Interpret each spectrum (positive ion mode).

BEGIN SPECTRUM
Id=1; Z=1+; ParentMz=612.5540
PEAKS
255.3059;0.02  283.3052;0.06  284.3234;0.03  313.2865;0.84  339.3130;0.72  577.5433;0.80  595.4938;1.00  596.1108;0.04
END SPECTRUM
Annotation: Composition C37H74NO5+; not identified further. A better scan would help confirm this. Elutes at 23.3 min.

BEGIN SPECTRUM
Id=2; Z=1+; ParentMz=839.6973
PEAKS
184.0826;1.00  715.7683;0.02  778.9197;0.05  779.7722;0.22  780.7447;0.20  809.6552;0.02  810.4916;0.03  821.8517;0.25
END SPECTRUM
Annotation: Composition C49H96N2O6P+; not identified further. A better scan would help confirm this. Elutes at 23.4 min.

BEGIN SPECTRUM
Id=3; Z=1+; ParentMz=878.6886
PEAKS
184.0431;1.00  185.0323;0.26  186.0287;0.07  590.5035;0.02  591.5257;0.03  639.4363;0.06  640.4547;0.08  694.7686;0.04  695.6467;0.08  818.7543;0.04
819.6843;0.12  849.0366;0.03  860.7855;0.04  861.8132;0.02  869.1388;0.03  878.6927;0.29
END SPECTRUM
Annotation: Tentative composition C52H95NO7P+. What was isolated is the M+2 isotope of that ion. Elutes at 23.2 min.

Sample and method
MS platform: LTQ Velos ETD
Method: LC-MS/MS lipidomics positive mode
Run type: pooled QC
Data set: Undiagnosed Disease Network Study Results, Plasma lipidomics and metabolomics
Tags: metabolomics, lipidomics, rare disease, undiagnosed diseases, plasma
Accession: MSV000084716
